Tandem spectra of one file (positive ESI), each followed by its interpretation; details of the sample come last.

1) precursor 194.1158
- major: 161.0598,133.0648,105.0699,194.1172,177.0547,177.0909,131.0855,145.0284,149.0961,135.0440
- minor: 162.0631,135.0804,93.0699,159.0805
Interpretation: Ion formula probably C11H16NO2+. Eluted at 2.9 min.
Fragment ions: 93.0699 C7H9+; 105.0699 C8H9+; 131.0855 C10H11+; 133.0648 C9H9O+; 135.0440 C8H7O2+; 135.0804 C9H11O+; 149.0961 C10H13O+; 159.0805 C11H11O+; 177.0909 C11H13O2+; 194.1172 C11H16NO2+ precursor

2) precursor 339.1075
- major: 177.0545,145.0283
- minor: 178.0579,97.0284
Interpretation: Tentatively HY-N2723, COc1cc(C=CC(=O)OCC2OC(O)C(O)C(O)C2O)ccc1O or a related isomer (C16H20O9, [M+H-H2O]+). Class: Cinnamic acids and derivatives. Eluted at 2.9 min.
Fragment ions: 97.0284 C5H5O2+; 145.0283 C9H5O2+; 177.0545 C10H9O3+
Ranked candidates for C16H20O9 [M+H-H2O]+: 0.19 HY-N2723, COc1cc(C=CC(=O)OCC2OC(O)C(O)C(O)C2O)ccc1O; 0.14 Feruloyl Hexoside, COc1cc(C=CC(=O)OC2OC(CO)C(O)C(O)C2O)ccc1O; 0.67 something else

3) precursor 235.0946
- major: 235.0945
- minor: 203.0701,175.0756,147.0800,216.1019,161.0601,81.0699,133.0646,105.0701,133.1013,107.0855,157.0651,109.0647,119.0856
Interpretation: Ion formula probably C11H16NaO4+. This ion alone may not settle the call. Eluted at 2.9 min.
Fragment ions: 81.0699 C6H9+; 105.0701 C8H9+; 107.0855 C8H11+; 109.0647 C7H9O+; 119.0856 C9H11+; 133.0646 C9H9O+; 133.1013 C10H13+; 147.0800 C10H11O+; 157.0651 C11H9O+; 161.0601 C10H9O2+; 175.0756 C11H11O2+; 235.0945 C11H16NaO4+ precursor

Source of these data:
Source: Mus musculus
Acquired on: Q Exactive
Study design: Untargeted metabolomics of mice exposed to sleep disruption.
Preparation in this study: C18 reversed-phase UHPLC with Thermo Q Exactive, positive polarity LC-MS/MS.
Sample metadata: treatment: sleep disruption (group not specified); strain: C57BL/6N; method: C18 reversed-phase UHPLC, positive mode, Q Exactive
Dataset: ONR MouseStudy
